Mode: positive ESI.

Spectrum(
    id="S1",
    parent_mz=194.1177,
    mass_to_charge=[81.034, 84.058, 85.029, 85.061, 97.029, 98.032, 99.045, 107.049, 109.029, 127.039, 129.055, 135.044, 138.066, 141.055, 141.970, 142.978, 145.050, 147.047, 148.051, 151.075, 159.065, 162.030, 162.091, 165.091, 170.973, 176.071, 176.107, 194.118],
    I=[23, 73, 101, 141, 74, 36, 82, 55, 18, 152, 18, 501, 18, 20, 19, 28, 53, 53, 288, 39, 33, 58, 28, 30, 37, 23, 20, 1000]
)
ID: Precursor loses C3H9N to 135.044. Low-mass fragments fit 107.049 C7H7O+, 99.045 C5H7O2+, 97.029 C5H5O2+, 85.029 C4H5O2+. RT = 59 s

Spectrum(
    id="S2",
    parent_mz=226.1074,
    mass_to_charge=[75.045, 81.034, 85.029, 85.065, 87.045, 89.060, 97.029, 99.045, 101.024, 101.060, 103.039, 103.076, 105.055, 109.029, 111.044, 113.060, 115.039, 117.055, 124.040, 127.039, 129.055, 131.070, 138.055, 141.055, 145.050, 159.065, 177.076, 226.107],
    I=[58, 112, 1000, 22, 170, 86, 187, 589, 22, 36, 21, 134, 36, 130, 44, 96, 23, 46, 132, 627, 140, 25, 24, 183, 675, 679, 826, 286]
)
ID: Low-mass fragments fit 141.055 C7H9O3+, 129.055 C6H9O3+, 127.039 C6H7O3+, 124.040 C6H6NO2+, 113.060 C6H9O2+, 109.029 C6H5O2+, 103.076 C5H11O2+, 99.045 C5H7O2+, 97.029 C5H5O2+, 89.060 C4H9O2+, 87.045 C4H7O2+, 85.029 C4H5O2+, 81.034 C5H5O+, 75.045 C3H7O2+. RT = 60 s

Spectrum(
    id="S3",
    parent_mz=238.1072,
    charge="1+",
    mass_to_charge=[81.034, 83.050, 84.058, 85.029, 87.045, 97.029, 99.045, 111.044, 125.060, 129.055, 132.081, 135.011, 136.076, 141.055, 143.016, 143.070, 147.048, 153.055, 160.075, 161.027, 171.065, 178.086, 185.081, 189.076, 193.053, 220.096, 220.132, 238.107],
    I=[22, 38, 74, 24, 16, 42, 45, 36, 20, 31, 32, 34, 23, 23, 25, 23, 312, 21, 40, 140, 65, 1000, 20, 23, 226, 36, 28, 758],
    annotation=["", "", "", "", "", "C5H5O2+ loss of C7H11NO2", "C5H7O2+ loss of C7H9NO2", "", "", "", "", "", "", "", "", "", "", "", "", "", "C8H11O4+ loss of C4H5N", "C10H12NO2+ loss of C2H4O2", "", "", "", "", "", "C12H16NO4+ precursor"]
)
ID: Ion C12H16NO4+, likely [M+H]+ of C12H15NO4; structure open. RT = 64 s

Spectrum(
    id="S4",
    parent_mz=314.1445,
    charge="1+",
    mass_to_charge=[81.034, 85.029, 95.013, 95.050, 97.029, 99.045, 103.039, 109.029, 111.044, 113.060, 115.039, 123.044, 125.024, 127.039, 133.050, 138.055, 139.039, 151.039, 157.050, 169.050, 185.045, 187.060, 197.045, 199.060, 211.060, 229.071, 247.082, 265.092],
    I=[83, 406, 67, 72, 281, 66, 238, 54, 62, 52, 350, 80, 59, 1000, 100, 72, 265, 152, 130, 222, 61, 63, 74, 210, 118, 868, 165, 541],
    annotation=["C5H5O+", "C4H5O2+", "C5H3O2+", "C6H7O+", "C5H5O2+", "C5H7O2+", "C4H7O3+", "C6H5O2+", "C6H7O2+", "C6H9O2+", "C5H7O3+ loss of C6H17NO6", "C7H7O2+ loss of C4H17NO7", "C6H5O3+ loss of C5H19NO6", "C6H7O3+ loss of C5H17NO6", "C5H9O4+ loss of C6H15NO5", "", "C7H7O3+ loss of C4H17NO6", "C8H7O3+ loss of C3H17NO6", "C7H9O4+ loss of C4H15NO5", "C8H9O4+ loss of C3H15NO5", "C8H9O5+ loss of C3H15NO4", "C8H11O5+ loss of C3H13NO4", "C9H9O5+ loss of C2H15NO4", "C9H11O5+ loss of C2H13NO4", "", "C10H13O6+ loss of CH11NO3", "C10H15O7+ loss of CH9NO2", "C10H17O8+ loss of CH7NO"]
)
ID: [M+NH4]+ of C11H20O9; a weak lead is COC(=O)C1(OC)CC(O)C(O)C(C(O)C(O)CO)O1 or something close to it. Likely class: Organooxygen compounds. RT = 65 s.
Structure candidates for C11H20O9 [M+NH4]+, most likely first: COC(=O)C1(OC)CC(O)C(O)C(C(O)C(O)CO)O1 20%; not listed 80%

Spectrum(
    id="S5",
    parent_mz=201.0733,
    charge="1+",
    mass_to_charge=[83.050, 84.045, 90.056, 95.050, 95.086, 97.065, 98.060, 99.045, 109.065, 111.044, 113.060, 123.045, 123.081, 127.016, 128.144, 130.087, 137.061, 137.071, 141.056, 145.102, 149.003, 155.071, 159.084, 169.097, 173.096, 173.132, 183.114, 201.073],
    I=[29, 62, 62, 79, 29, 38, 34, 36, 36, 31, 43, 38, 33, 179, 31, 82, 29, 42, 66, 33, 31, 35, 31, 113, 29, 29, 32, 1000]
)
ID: Ion formula probably C7H14NaO5+. RT = 66 s

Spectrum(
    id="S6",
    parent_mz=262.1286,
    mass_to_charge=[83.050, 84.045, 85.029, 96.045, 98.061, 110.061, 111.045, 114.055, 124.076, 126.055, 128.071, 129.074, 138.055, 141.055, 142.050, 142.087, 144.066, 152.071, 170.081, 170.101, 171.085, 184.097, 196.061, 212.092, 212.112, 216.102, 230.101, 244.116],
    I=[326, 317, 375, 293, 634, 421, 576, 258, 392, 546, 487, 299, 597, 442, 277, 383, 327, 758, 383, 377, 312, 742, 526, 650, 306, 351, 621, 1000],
    annotation=["C5H7O+ loss of C6H13NO5", "C4H6NO+ loss of C7H14O5", "C4H5O2+ loss of C7H15NO4", "C5H6NO+ loss of C6H14O5", "C5H8NO+ loss of C6H12O5", "C6H8NO+ loss of C5H12O5", "C6H7O2+ loss of C5H13NO4", "C5H8NO2+ loss of C6H12O4", "C7H10NO+ loss of C4H10O5", "C6H8NO2+ loss of C5H12O4", "C6H10NO2+ loss of C5H10O4", "", "C7H8NO2+ loss of C4H12O4", "C7H9O3+ loss of C4H11NO3", "C6H8NO3+ loss of C5H12O3", "C7H12NO2+ loss of C4H8O4", "C6H10NO3+ loss of C5H10O3", "C8H10NO2+ loss of C3H10O4", "C8H12NO3+ loss of C3H8O3", "", "", "C9H14NO3+ loss of C2H6O3", "C9H10NO4+ loss of C2H10O2", "C10H14NO4+ loss of CH6O2", "", "", "", ""]
)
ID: Ion C11H20NO6+, likely [M+H]+ of C11H19NO6; structure open. RT = 67 s

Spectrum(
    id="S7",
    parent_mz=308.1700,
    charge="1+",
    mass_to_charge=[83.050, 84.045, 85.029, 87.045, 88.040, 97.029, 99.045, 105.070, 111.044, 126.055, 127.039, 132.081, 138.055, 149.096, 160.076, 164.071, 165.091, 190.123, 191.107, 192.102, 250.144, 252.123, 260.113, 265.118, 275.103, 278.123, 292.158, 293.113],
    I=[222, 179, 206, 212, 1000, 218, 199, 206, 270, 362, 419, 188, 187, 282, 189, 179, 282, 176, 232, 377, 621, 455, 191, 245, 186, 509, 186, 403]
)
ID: Low-mass fragments fit 149.096 C10H13O+, 138.055 C7H8NO2+, 126.055 C6H8NO2+, 111.044 C6H7O2+, 105.070 C8H9+, 99.045 C5H7O2+, 97.029 C5H5O2+, 88.040 C3H6NO2+, 87.045 C4H7O2+, 85.029 C4H5O2+, 84.045 C4H6NO+, 83.050 C5H7O+. Commonly read as 84.045 (glutamate or glutamine fragment), though other structures fit. RT = 67 s

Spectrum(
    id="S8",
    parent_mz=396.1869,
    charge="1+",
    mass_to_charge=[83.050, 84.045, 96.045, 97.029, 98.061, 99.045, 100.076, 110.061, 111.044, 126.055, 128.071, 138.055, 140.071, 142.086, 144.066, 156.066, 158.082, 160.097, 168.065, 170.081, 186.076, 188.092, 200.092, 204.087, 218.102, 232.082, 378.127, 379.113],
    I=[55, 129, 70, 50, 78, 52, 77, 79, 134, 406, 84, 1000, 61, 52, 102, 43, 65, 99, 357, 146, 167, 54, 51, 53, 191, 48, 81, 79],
    annotation=["C5H7O+", "C4H6NO+", "C5H6NO+", "C5H5O2+", "C5H8NO+", "C5H7O2+", "C5H10NO+", "C6H8NO+", "C6H7O2+", "C6H8NO2+", "C6H10NO2+", "C7H8NO2+", "C7H10NO2+", "C7H12NO2+", "C6H10NO3+", "C7H10NO3+", "C7H12NO3+", "C7H14NO3+", "C8H10NO3+", "C8H12NO3+", "C8H12NO4+", "C8H14NO4+", "C9H14NO4+ loss of C7H16O6", "C8H14NO5+ loss of C8H16O5", "C9H16NO5+ loss of C7H14O5", "C9H14NO6+ loss of C7H16O4", "", ""]
)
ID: [M+H]+ of C16H29NO10; a weak lead is COC1OC(C)C(OC2OC(CO)C(O)C(OC)C2NC(C)=O)C(O)C1O or something close to it. Likely class: Organooxygen compounds. RT = 68 s

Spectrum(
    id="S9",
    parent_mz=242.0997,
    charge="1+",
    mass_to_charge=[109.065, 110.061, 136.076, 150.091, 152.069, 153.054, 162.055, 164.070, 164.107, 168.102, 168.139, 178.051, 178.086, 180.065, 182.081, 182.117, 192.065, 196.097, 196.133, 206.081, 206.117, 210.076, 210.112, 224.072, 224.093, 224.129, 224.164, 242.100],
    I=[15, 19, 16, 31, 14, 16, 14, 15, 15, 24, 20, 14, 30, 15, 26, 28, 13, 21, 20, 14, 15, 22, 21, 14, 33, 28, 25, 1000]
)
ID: Ion formula probably C9H17NNaO5+. This scan alone may not settle the call. RT = 75 s

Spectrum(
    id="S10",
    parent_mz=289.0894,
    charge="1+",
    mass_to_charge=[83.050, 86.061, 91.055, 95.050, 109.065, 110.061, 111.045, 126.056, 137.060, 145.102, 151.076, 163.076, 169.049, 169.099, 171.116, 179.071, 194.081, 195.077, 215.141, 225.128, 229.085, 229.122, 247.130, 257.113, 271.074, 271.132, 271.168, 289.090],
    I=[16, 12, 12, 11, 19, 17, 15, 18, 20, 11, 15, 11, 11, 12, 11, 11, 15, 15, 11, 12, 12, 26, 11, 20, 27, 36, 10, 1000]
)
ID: Ion formula C10H18NaO8+; adduct and structure open. This ion alone may not settle the call. RT = 78 s

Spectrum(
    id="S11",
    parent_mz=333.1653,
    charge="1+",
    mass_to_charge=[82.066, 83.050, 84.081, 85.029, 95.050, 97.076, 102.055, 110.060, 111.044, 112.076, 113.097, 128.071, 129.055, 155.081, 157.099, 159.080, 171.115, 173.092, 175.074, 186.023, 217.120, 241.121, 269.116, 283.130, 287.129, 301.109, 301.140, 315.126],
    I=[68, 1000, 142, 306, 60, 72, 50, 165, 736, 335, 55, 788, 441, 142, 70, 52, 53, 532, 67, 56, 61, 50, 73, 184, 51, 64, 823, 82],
    annotation=["C5H8N+", "C5H7O+", "C5H10N+", "C4H5O2+", "C6H7O+", "C5H9N2+", "C4H8NO2+", "C6H8NO+", "C6H7O2+", "C6H10NO+", "C7H13O+", "C6H10NO2+", "C6H9O3+", "C7H11N2O2+ loss of C7H14O5", "", "C11H11O+ loss of C3H14N2O6", "", "C7H13N2O3+ loss of C7H12O4", "", "", "", "", "", "C13H19N2O5+ loss of CH6O2", "", "", "C13H21N2O6+ loss of CH4O", ""]
)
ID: Ion C14H25N2O7+, likely [M+H]+ of C14H24N2O7; structure open. RT = 78 s

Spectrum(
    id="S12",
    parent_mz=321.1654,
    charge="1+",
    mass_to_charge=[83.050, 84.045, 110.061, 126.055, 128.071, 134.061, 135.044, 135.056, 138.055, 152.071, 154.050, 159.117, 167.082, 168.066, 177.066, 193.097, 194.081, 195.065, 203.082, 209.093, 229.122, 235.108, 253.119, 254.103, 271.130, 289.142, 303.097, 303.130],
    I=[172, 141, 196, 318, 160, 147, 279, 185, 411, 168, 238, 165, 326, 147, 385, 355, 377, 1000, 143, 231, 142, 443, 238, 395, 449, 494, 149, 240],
    annotation=["C5H7O+", "C4H6NO+", "C6H8NO+", "C6H8NO2+ loss of C7H17NO5", "C6H10NO2+ loss of C7H15NO5", "C8H8NO+ loss of C5H17NO6", "C8H7O2+ loss of C5H18N2O5", "C7H7N2O+ loss of C6H18O6", "C7H8NO2+ loss of C6H17NO5", "C8H10NO2+ loss of C5H15NO5", "C7H8NO3+ loss of C6H17NO4", "C12H15+ loss of CH10N2O7", "C8H11N2O2+ loss of C5H14O5", "C8H10NO3+ loss of C5H15NO4", "", "C10H13N2O2+ loss of C3H12O5", "C10H12NO3+ loss of C3H13NO4", "C10H11O4+ loss of C3H14N2O3", "C11H11N2O2+ loss of C2H14O5", "C10H13N2O3+ loss of C3H12O4", "", "C12H15N2O3+ loss of CH10O4", "C12H17N2O4+ loss of CH8O3", "C12H16NO5+ loss of CH9NO2", "C12H19N2O5+ loss of CH6O2", "", "", ""]
)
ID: Ion C13H25N2O7+, likely [M+H]+ of C13H24N2O7; structure open. RT = 79 s

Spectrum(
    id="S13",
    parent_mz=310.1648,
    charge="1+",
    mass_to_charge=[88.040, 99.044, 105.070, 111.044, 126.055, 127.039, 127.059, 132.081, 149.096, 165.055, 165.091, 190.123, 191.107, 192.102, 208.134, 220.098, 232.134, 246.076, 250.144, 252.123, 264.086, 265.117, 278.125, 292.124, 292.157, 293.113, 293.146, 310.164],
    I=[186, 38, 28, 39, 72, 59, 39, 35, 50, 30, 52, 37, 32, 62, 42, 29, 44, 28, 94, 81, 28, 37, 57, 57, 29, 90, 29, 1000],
    annotation=["C3H6NO2+", "C5H7O2+", "C8H9+", "C6H7O2+ loss of C10H17NO3", "C6H8NO2+ loss of C10H16O3", "C6H7O3+ loss of C10H17NO2", "", "C9H10N+ loss of C7H14O5", "C10H13O+ loss of C6H11NO4", "C9H9O3+ loss of C7H15NO2", "C10H13O2+ loss of C6H11NO3", "C12H16NO+ loss of C4H8O4", "C12H15O2+ loss of C4H9NO3", "C11H14NO2+ loss of C5H10O3", "C12H18NO2+ loss of C4H6O3", "C12H14NO3+ loss of C4H10O2", "C14H18NO2+ loss of C2H6O3", "", "C14H20NO3+ loss of C2H4O2", "C13H18NO4+ loss of C3H6O", "", "", "", "", "", "", "", "C16H24NO5+ precursor"]
)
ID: Ion formula probably C16H24NO5+. RT = 81 s

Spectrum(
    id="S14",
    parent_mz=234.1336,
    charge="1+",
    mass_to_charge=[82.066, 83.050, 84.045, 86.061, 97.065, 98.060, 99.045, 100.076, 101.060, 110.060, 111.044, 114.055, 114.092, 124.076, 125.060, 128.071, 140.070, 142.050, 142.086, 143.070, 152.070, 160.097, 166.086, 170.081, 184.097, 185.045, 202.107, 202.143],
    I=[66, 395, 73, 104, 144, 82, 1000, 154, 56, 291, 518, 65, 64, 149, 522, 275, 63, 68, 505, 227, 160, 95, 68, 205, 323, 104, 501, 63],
    annotation=["C5H8N+ loss of C5H12O5", "C5H7O+ loss of C5H13NO4", "C4H6NO+ loss of C6H14O4", "C4H8NO+ loss of C6H12O4", "C6H9O+ loss of C4H11NO4", "C5H8NO+ loss of C5H12O4", "C5H7O2+ loss of C5H13NO3", "C5H10NO+ loss of C5H10O4", "C5H9O2+ loss of C5H11NO3", "C6H8NO+ loss of C4H12O4", "C6H7O2+ loss of C4H13NO3", "C5H8NO2+ loss of C5H12O3", "C6H12NO+ loss of C4H8O4", "C7H10NO+ loss of C3H10O4", "C7H9O2+ loss of C3H11NO3", "C6H10NO2+ loss of C4H10O3", "C7H10NO2+ loss of C3H10O3", "", "C7H12NO2+ loss of C3H8O3", "C7H11O3+ loss of C3H9NO2", "C8H10NO2+ loss of C2H10O3", "C7H14NO3+ loss of C3H6O2", "C9H12NO2+ loss of CH8O3", "C8H12NO3+ loss of C2H8O2", "C9H14NO3+ loss of CH6O2", "", "C9H16NO4+ loss of CH4O", ""]
)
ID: [M+H]+ of C10H19NO5; a weak lead is N-(4-hydroxy-2,5-dimethoxy-6-methyloxan-3-yl)acetamide, COC1OC(C)C(OC)C(O)C1NC(C)=O or something close to it. Likely class: Organooxygen compounds. RT = 83 s

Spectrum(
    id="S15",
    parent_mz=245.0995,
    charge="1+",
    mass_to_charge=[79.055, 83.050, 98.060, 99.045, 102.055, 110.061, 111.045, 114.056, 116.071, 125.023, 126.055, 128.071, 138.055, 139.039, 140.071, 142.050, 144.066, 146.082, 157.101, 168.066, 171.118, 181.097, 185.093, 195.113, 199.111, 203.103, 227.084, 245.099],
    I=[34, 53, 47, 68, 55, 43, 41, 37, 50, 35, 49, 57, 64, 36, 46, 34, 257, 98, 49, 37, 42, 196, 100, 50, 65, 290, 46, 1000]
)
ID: Ion formula probably C9H18NaO6+. This scan alone may not settle the call. RT = 85 s

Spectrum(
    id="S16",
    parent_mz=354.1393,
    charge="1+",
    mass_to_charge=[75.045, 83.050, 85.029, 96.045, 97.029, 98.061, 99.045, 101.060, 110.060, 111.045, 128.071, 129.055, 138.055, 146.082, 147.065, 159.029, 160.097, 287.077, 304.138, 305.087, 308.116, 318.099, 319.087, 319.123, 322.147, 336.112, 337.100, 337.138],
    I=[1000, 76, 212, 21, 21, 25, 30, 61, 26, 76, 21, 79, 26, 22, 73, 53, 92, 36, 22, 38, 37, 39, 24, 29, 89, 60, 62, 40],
    annotation=["C3H7O2+", "C5H7O+", "C4H5O2+", "", "", "", "", "C5H9O2+", "", "C6H7O2+", "", "C6H9O3+", "", "", "C6H11O4+", "C6H7O5+ loss of C7H17NO5", "C7H14NO3+ loss of C6H10O7", "", "", "", "", "", "", "", "", "", "", ""]
)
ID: [M+NH4]+ of C13H20O10; a weak lead is COC1OC(C)C(O)C(O)C1OC1OC(C(=O)O)=CC(O)C1O or something close to it. RT = 89 s

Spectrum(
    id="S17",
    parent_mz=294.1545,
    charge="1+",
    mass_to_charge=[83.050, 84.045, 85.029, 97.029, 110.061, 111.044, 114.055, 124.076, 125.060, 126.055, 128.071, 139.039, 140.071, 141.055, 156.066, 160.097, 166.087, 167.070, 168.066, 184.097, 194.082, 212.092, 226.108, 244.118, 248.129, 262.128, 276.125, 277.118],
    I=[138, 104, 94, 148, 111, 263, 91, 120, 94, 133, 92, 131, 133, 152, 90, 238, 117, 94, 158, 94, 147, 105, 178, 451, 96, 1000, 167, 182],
    annotation=["C5H7O+", "C4H6NO+", "C4H5O2+", "C5H5O2+ loss of C7H19NO5", "C6H8NO+ loss of C6H16O6", "C6H7O2+ loss of C6H17NO5", "C5H8NO2+ loss of C7H16O5", "C7H10NO+ loss of C5H14O6", "C7H9O2+ loss of C5H15NO5", "C6H8NO2+ loss of C6H16O5", "C6H10NO2+ loss of C6H14O5", "C7H7O3+ loss of C5H17NO4", "C7H10NO2+ loss of C5H14O5", "C7H9O3+ loss of C5H15NO4", "C7H10NO3+ loss of C5H14O4", "C7H14NO3+ loss of C5H10O4", "C9H12NO2+ loss of C3H12O5", "C9H11O3+ loss of C3H13NO4", "", "C9H14NO3+ loss of C3H10O4", "C10H12NO3+ loss of C2H12O4", "C10H14NO4+ loss of C2H10O3", "C11H16NO4+ loss of CH8O3", "C11H18NO5+ loss of CH6O2", "", "", "", ""]
)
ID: Ion C12H24NO7+, likely [M+H]+ of C12H23NO7; structure open. Likely class: Organooxygen compounds. RT = 89 s

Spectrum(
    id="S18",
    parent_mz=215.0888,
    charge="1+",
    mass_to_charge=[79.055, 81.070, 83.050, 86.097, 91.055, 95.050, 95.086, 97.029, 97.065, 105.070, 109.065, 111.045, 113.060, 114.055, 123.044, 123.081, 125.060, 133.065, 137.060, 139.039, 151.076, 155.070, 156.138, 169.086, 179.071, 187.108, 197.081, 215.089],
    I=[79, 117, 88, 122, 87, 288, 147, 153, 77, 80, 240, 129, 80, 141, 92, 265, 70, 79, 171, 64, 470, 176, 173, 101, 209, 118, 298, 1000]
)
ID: Low-mass fragments fit 139.039 C7H7O3+, 105.070 C8H9+, 91.055 C7H7+, 79.055 C6H7+. Commonly read as 91.055 (benzyl or tropylium), though other structures fit. RT = 89 s

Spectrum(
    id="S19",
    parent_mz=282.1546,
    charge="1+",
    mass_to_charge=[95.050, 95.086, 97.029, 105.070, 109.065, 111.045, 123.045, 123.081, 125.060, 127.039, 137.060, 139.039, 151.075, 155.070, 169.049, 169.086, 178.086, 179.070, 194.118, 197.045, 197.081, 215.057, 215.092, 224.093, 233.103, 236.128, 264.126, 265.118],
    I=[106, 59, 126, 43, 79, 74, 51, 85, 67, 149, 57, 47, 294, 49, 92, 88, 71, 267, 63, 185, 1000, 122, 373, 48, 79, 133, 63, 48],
    annotation=["C6H7O+ loss of C5H17NO6", "C7H11+ loss of C4H13NO7", "C5H5O2+ loss of C6H19NO5", "C8H9+ loss of C3H15NO7", "C7H9O+ loss of C4H15NO6", "C6H7O2+ loss of C5H17NO5", "C7H7O2+ loss of C4H17NO5", "C8H11O+ loss of C3H13NO6", "C7H9O2+ loss of C4H15NO5", "C6H7O3+ loss of C5H17NO4", "C8H9O2+ loss of C3H15NO5", "C7H7O3+ loss of C4H17NO4", "C9H11O2+ loss of C2H13NO5", "C8H11O3+ loss of C3H13NO4", "C8H9O4+ loss of C3H15NO3", "C9H13O3+ loss of C2H11NO4", "", "C10H11O3+ loss of CH13NO4", "", "", "C10H13O4+ loss of CH11NO3", "", "C10H15O5+ loss of CH9NO2", "", "C10H17O6+ loss of CH7NO", "", "", ""]
)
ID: Ion formula probably C11H24NO7+. RT = 90 s

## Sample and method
Source given for the study: environmental samples
MS platform: Q Exactive
Preparation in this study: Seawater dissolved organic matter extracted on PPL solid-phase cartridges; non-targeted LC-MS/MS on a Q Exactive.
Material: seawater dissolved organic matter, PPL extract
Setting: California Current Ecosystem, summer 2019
Extract: PPL solid-phase extraction
Dataset: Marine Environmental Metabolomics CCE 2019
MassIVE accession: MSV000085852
